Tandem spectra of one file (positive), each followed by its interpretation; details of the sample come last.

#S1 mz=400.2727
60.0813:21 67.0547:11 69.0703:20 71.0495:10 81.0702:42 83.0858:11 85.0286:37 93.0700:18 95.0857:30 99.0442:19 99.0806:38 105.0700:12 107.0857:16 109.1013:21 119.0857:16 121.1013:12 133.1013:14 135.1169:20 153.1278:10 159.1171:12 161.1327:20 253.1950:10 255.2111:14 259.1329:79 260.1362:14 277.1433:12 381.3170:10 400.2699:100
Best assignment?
Ion formula probably C21H38NO6+. A better scan would help confirm this. (p = 0.61). Retention time: 2.8 min.
Fragment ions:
m/z 60.0813 C3H10N+
m/z 67.0547 C5H7+
m/z 69.0703 C5H9+
m/z 71.0495 C4H7O+
m/z 81.0702 C6H9+
m/z 83.0858 C6H11+
m/z 85.0286 C4H5O2+
m/z 93.0700 C7H9+
m/z 95.0857 C7H11+
m/z 99.0442 C5H7O2+
m/z 99.0806 C6H11O+
m/z 105.0700 C8H9+
m/z 107.0857 C8H11+
m/z 109.1013 C8H13+
m/z 119.0857 C9H11+
m/z 121.1013 C9H13+
m/z 133.1013 C10H13+
m/z 135.1169 C10H15+
m/z 153.1278 C10H17O+
m/z 159.1171 C12H15+
m/z 161.1327 C12H17+
m/z 253.1950 C19H25+
m/z 255.2111 C19H27+
m/z 400.2699 C21H38NO6+ precursor

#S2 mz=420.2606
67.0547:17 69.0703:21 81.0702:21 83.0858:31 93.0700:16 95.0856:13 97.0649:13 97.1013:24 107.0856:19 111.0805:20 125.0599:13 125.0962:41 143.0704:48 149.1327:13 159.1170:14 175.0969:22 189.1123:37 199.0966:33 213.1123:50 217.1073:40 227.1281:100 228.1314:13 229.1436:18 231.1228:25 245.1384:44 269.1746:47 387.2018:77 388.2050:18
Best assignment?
Likely formula C20H34O8 ([M+NH4]+, ion C20H38NO8+). A better scan would help confirm this. (p = 0.84). Retention time: 2.8 min.
Fragment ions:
m/z 67.0547 C5H7+
m/z 69.0703 C5H9+
m/z 81.0702 C6H9+
m/z 83.0858 C6H11+
m/z 93.0700 C7H9+
m/z 95.0856 C7H11+
m/z 97.0649 C6H9O+
m/z 97.1013 C7H13+
m/z 107.0856 C8H11+
m/z 111.0805 C7H11O+
m/z 125.0599 C7H9O2+
m/z 125.0962 C8H13O+
m/z 143.0704 C7H11O3+
m/z 149.1327 C11H17+
m/z 159.1170 C12H15+
m/z 175.0969 C8H15O4+
m/z 189.1123 C9H17O4+
m/z 199.0966 C10H15O4+
m/z 213.1123 C11H17O4+
m/z 217.1073 C10H17O5+
m/z 227.1281 C12H19O4+
m/z 229.1436 C12H21O4+
m/z 231.1228 C11H19O5+
m/z 245.1384 C12H21O5+
m/z 269.1746 C15H25O4+

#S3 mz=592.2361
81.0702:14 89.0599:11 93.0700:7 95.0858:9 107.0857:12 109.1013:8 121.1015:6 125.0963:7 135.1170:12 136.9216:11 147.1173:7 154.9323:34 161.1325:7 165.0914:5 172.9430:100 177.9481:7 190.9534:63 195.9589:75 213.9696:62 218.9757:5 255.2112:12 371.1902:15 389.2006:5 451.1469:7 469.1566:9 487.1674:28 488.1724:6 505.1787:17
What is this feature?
Small ions: 161.1325 C12H17+, 147.1173 C11H15+, 135.1170 C10H15+, 121.1015 C9H13+, 109.1013 C8H13+, 107.0857 C8H11+, 95.0858 C7H11+, 93.0700 C7H9+, 89.0599 C4H9O2+, 81.0702 C6H9+. No confident formula. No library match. Retention time: 2.8 min.

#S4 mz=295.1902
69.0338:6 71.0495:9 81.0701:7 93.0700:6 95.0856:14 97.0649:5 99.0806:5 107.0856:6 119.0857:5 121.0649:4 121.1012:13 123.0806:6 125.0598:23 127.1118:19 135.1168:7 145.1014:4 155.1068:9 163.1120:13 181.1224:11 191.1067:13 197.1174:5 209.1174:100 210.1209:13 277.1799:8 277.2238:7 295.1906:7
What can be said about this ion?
Likely formula C17H26O4 ([M+H]+, ion C17H27O4+). (p = 0.87). Retention time: 2.8 min.
Fragment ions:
m/z 69.0338 C4H5O+
m/z 71.0495 C4H7O+
m/z 81.0701 C6H9+
m/z 93.0700 C7H9+
m/z 95.0856 C7H11+
m/z 97.0649 C6H9O+
m/z 99.0806 C6H11O+
m/z 107.0856 C8H11+
m/z 119.0857 C9H11+
m/z 121.0649 C8H9O+
m/z 121.1012 C9H13+
m/z 123.0806 C8H11O+
m/z 125.0598 C7H9O2+
m/z 127.1118 C8H15O+
m/z 135.1168 C10H15+
m/z 145.1014 C11H13+
m/z 155.1068 C9H15O2+
m/z 163.1120 C11H15O+
m/z 181.1224 C11H17O2+
m/z 191.1067 C12H15O2+
m/z 197.1174 C11H17O3+ (C6H10O lost)
m/z 209.1174 C12H17O3+ (C5H10O lost)
m/z 277.1799 C17H25O3+ (H2O lost)
m/z 295.1906 C17H27O4+ precursor

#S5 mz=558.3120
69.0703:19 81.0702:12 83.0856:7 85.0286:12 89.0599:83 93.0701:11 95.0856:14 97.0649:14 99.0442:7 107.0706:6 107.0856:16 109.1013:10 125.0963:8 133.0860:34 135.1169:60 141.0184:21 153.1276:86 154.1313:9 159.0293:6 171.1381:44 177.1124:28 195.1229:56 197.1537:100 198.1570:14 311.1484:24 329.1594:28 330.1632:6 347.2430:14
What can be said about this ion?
Ion formula probably C24H48NO13+. (p = 0.80). Retention time: 2.8 min.
Fragment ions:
m/z 69.0703 C5H9+
m/z 81.0702 C6H9+
m/z 83.0856 C6H11+
m/z 85.0286 C4H5O2+
m/z 89.0599 C4H9O2+
m/z 93.0701 C7H9+
m/z 95.0856 C7H11+
m/z 97.0649 C6H9O+
m/z 99.0442 C5H7O2+
m/z 107.0706 C4H11O3+
m/z 107.0856 C8H11+
m/z 109.1013 C8H13+
m/z 125.0963 C8H13O+
m/z 133.0860 C6H13O3+
m/z 135.1169 C10H15+
m/z 141.0184 C6H5O4+
m/z 153.1276 C10H17O+
m/z 159.0293 C6H7O5+
m/z 171.1381 C10H19O2+
m/z 177.1124 C8H17O4+
m/z 195.1229 C8H19O5+
m/z 197.1537 C12H21O2+
m/z 347.2430 C18H35O6+

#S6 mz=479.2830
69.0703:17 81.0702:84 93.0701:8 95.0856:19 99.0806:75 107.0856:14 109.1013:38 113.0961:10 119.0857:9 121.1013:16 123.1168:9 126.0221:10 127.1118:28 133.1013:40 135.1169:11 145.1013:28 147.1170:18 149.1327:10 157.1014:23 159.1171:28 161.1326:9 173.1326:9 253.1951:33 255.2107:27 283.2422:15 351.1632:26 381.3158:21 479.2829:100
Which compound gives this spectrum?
Ion formula probably C27H43O5S+. (p = 0.56). Retention time: 2.8 min.
Fragment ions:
m/z 69.0703 C5H9+
m/z 81.0702 C6H9+
m/z 93.0701 C7H9+
m/z 95.0856 C7H11+
m/z 99.0806 C6H11O+
m/z 107.0856 C8H11+
m/z 109.1013 C8H13+
m/z 113.0961 C7H13O+
m/z 119.0857 C9H11+
m/z 121.1013 C9H13+
m/z 123.1168 C9H15+
m/z 127.1118 C8H15O+
m/z 133.1013 C10H13+
m/z 135.1169 C10H15+
m/z 145.1013 C11H13+
m/z 147.1170 C11H15+
m/z 149.1327 C11H17+
m/z 157.1014 C12H13+
m/z 159.1171 C12H15+
m/z 161.1326 C12H17+
m/z 173.1326 C13H17+
m/z 253.1951 C19H25+
m/z 255.2107 C19H27+
m/z 283.2422 C21H31+
m/z 351.1632 C19H27O4S+
m/z 381.3158 C27H41O+ (H2O4S lost)
m/z 479.2829 C27H43O5S+ precursor

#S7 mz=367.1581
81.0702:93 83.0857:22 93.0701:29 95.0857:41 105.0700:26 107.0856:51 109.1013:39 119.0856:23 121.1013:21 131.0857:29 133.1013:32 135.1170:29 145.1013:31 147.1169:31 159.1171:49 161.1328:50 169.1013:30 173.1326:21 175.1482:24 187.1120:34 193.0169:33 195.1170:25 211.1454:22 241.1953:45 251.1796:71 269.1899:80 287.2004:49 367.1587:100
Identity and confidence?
Precursor loses SO3 to 287.2004. Ranked ion formulas (unconfirmed): C19H27O5S+ (94% of fragment height). Assuming C19H27O5S+: assigned ions: 287.2004 C19H27O2+, 269.1899 C19H25O+, 241.1953 C18H25+, 195.1170 C15H15+, 193.0169 C6H9O5S+, 187.1120 C13H15O+, 175.1482 C13H19+, 173.1326 C13H17+, 169.1013 C13H13+, 161.1328 C12H17+, 159.1171 C12H15+, 147.1169 C11H15+, 145.1013 C11H13+, 135.1170 C10H15+, 133.1013 C10H13+, 131.0857 C10H11+, 121.1013 C9H13+, 119.0856 C9H11+, 109.1013 C8H13+, 107.0856 C8H11+, 105.0700 C8H9+, 95.0857 C7H11+, 93.0701 C7H9+, 83.0857 C6H11+, 81.0702 C6H9+. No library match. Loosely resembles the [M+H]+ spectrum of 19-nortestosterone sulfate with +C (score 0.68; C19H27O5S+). Retention time: 2.8 min.

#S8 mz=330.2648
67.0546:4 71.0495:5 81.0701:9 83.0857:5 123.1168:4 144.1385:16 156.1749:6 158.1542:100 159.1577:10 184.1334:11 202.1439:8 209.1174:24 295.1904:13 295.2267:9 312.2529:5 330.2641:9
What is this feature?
Likely formula C18H35NO4 ([M+H]+, ion C18H36NO4+). (p = 0.81). Retention time: 2.8 min.
Fragment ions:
m/z 67.0546 C5H7+
m/z 71.0495 C4H7O+
m/z 81.0701 C6H9+
m/z 83.0857 C6H11+
m/z 123.1168 C9H15+
m/z 144.1385 C8H18NO+
m/z 156.1749 C10H22N+
m/z 158.1542 C9H20NO+
m/z 184.1334 C10H18NO2+
m/z 202.1439 C10H20NO3+
m/z 295.2267 C18H31O3+ (H2O + NH3 lost)
m/z 312.2529 C18H34NO3+ (H2O lost)
m/z 330.2641 C18H36NO4+ precursor

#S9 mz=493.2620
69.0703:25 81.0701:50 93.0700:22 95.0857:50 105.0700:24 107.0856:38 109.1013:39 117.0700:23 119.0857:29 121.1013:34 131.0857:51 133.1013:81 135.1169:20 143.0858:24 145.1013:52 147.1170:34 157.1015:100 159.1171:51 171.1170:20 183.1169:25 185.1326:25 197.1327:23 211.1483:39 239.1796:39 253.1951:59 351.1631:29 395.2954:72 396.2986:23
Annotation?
Small ions: 171.1170 C13H15+, 159.1171 C12H15+, 157.1015 C12H13+, 147.1170 C11H15+, 145.1013 C11H13+, 143.0858 C11H11+, 135.1169 C10H15+, 133.1013 C10H13+, 131.0857 C10H11+, 121.1013 C9H13+, 119.0857 C9H11+, 117.0700 C9H9+, 109.1013 C8H13+, 107.0856 C8H11+, 105.0700 C8H9+, 95.0857 C7H11+, 93.0700 C7H9+, 81.0701 C6H9+, 69.0703 C5H9+. Ranked ion formulas (unconfirmed): C27H41O6S+ (100% of fragment height). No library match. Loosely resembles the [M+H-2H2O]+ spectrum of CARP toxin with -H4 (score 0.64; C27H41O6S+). Retention time: 2.8 min.

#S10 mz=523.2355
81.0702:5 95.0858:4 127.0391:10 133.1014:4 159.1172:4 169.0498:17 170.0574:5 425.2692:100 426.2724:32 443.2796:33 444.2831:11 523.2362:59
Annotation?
Precursor loses SO3 to 443.2796. Small ions: 81.0702 C6H9+. No confident formula. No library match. Retention time: 2.8 min.

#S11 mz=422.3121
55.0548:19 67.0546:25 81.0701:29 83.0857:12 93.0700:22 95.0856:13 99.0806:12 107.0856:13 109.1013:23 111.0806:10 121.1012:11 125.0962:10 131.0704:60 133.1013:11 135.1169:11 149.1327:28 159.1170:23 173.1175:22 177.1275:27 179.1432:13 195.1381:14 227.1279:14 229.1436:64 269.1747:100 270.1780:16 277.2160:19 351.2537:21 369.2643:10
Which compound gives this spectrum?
Ion formula C21H44NO7+; adduct and structure open. (p = 0.97). Retention time: 2.8 min.
Fragment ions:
m/z 55.0548 C4H7+
m/z 67.0546 C5H7+
m/z 81.0701 C6H9+
m/z 83.0857 C6H11+
m/z 93.0700 C7H9+
m/z 95.0856 C7H11+
m/z 99.0806 C6H11O+
m/z 107.0856 C8H11+
m/z 109.1013 C8H13+
m/z 111.0806 C7H11O+
m/z 121.1012 C9H13+
m/z 125.0962 C8H13O+
m/z 131.0704 C6H11O3+
m/z 133.1013 C10H13+
m/z 135.1169 C10H15+
m/z 149.1327 C11H17+
m/z 159.1170 C12H15+
m/z 173.1175 C9H17O3+
m/z 177.1275 C12H17O+
m/z 179.1432 C12H19O+
m/z 195.1381 C12H19O2+
m/z 227.1279 C12H19O4+
m/z 229.1436 C12H21O4+
m/z 277.2160 C18H29O2+
m/z 351.2537 C21H35O4+ (H9NO3 lost)
m/z 369.2643 C21H37O5+ (2 H2O + NH3 lost)

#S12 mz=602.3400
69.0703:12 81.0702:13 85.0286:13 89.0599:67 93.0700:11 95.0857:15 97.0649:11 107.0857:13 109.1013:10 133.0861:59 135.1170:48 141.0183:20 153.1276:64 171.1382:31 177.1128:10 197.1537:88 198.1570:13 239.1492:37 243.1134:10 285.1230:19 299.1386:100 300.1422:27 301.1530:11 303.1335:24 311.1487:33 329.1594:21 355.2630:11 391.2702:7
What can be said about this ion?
Small ions: 135.1170 C10H15+, 109.1013 C8H13+, 107.0857 C8H11+, 95.0857 C7H11+, 93.0700 C7H9+, 89.0599 C4H9O2+, 85.0286 C4H5O2+, 81.0702 C6H9+, 69.0703 C5H9+. No confident formula. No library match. Retention time: 2.8 min.

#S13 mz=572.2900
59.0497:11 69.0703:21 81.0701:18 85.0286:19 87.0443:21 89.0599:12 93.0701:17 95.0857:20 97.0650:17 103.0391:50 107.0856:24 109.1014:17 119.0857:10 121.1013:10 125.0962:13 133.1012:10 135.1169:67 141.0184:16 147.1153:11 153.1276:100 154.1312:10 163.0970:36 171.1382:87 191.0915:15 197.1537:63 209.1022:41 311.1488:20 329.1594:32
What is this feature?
Small ions: 135.1169 C10H15+, 133.1012 C10H13+, 121.1013 C9H13+, 119.0857 C9H11+, 109.1014 C8H13+, 107.0856 C8H11+, 103.0391 C4H7O3+, 95.0857 C7H11+, 93.0701 C7H9+, 89.0599 C4H9O2+, 87.0443 C4H7O2+, 85.0286 C4H5O2+, 81.0701 C6H9+, 69.0703 C5H9+, 59.0497 C3H7O+. Ranked ion formulas (unconfirmed): C28H46NO9S+ (100% of fragment height). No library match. Retention time: 2.8 min.

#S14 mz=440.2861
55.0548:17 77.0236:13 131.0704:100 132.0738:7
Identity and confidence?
Ion formula probably C20H42NO9+. (p = 0.70). Retention time: 2.8 min.
Fragment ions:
m/z 55.0548 C4H7+
m/z 77.0236 C2H5O3+
m/z 131.0704 C6H11O3+

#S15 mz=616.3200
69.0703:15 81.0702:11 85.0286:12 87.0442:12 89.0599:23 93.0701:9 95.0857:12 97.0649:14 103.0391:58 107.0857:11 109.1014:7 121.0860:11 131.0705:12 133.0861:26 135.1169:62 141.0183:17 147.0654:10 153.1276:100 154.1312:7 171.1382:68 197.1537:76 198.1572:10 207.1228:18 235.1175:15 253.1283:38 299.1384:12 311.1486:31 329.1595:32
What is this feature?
Small ions: 135.1169 C10H15+, 121.0860 C5H13O3+, 109.1014 C8H13+, 107.0857 C8H11+, 103.0391 C4H7O3+, 95.0857 C7H11+, 93.0701 C7H9+, 89.0599 C4H9O2+, 87.0442 C4H7O2+, 85.0286 C4H5O2+, 81.0702 C6H9+, 69.0703 C5H9+. Ranked ion formulas (unconfirmed): C26H50NO15+ (100% of fragment height). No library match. Retention time: 2.8 min.

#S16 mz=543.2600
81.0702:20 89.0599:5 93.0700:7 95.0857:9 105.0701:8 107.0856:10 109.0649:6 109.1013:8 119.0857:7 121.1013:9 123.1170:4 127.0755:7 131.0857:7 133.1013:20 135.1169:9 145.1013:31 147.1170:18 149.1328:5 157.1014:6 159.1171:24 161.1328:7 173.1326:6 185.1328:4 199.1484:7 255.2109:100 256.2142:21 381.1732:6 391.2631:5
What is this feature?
Ion formula probably C27H43O9S+. (p = 0.50). Retention time: 2.9 min.
Fragment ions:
m/z 81.0702 C6H9+
m/z 89.0599 C4H9O2+
m/z 93.0700 C7H9+
m/z 95.0857 C7H11+
m/z 105.0701 C8H9+
m/z 107.0856 C8H11+
m/z 109.0649 C7H9O+
m/z 109.1013 C8H13+
m/z 119.0857 C9H11+
m/z 121.1013 C9H13+
m/z 123.1170 C9H15+
m/z 127.0755 C7H11O2+
m/z 131.0857 C10H11+
m/z 133.1013 C10H13+
m/z 135.1169 C10H15+
m/z 145.1013 C11H13+
m/z 147.1170 C11H15+
m/z 149.1328 C11H17+
m/z 157.1014 C12H13+
m/z 159.1171 C12H15+
m/z 161.1328 C12H17+
m/z 173.1326 C13H17+
m/z 185.1328 C14H17+
m/z 199.1484 C15H19+
m/z 255.2109 C19H27+
m/z 381.1732 C20H29O5S+

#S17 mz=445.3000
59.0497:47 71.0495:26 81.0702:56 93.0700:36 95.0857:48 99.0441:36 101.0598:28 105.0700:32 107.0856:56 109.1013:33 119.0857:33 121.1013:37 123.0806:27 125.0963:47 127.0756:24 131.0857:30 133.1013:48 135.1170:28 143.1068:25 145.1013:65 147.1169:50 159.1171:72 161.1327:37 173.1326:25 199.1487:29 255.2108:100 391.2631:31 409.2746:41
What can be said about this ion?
Small ions: 173.1326 C13H17+, 161.1327 C12H17+, 159.1171 C12H15+, 147.1169 C11H15+, 145.1013 C11H13+, 135.1170 C10H15+, 133.1013 C10H13+, 131.0857 C10H11+, 121.1013 C9H13+, 119.0857 C9H11+, 109.1013 C8H13+, 107.0856 C8H11+, 105.0700 C8H9+, 95.0857 C7H11+, 93.0700 C7H9+, 81.0702 C6H9+, 59.0497 C3H7O+. No confident formula. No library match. Retention time: 2.9 min.

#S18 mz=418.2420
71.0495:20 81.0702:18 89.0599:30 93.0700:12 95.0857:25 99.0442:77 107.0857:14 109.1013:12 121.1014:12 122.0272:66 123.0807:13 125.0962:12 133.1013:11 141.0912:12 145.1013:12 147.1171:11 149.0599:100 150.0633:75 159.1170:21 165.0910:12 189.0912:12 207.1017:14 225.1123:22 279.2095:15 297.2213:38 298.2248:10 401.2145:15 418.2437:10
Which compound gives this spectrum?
Likely formula C20H32O8 ([M+NH4]+, ion C20H36NO8+). A better scan would help confirm this. (p = 0.76). Retention time: 2.9 min.
Fragment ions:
m/z 71.0495 C4H7O+
m/z 81.0702 C6H9+
m/z 89.0599 C4H9O2+
m/z 93.0700 C7H9+
m/z 95.0857 C7H11+
m/z 99.0442 C5H7O2+
m/z 107.0857 C8H11+
m/z 109.1013 C8H13+
m/z 121.1014 C9H13+
m/z 123.0807 C8H11O+
m/z 125.0962 C8H13O+
m/z 133.1013 C10H13+
m/z 141.0912 C8H13O2+
m/z 145.1013 C11H13+
m/z 147.1171 C11H15+
m/z 149.0599 C9H9O2+
m/z 159.1170 C12H15+
m/z 165.0910 C10H13O2+
m/z 189.0912 C12H13O2+
m/z 207.1017 C12H15O3+
m/z 225.1123 C12H17O4+
m/z 418.2437 C20H36NO8+ precursor

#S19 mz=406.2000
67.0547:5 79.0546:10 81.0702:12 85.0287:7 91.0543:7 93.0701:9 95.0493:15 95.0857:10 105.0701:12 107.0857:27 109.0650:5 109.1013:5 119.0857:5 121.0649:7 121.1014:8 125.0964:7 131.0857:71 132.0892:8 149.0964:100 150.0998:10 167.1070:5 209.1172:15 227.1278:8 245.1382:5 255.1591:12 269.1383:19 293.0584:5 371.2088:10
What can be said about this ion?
Small ions: 131.0857 C10H11+, 121.1014 C9H13+, 109.1013 C8H13+, 107.0857 C8H11+, 105.0701 C8H9+, 95.0857 C7H11+, 93.0701 C7H9+, 91.0543 C7H7+, 85.0287 C4H5O2+, 81.0702 C6H9+, 79.0546 C6H7+, 67.0547 C5H7+. No confident formula. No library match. Retention time: 2.9 min.

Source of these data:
Source: Homo sapiens
Instrument: Q Exactive
Study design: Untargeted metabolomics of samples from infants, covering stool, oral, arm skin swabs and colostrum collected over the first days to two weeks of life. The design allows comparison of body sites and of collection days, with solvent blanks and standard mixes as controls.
Sample metadata: method: C18 reverse phase, positive ESI, Q Exactive; time: day 6; extract: ethanol-water (9:1); material: feces
Tags: SEED, untargeted metabolomics, fecal
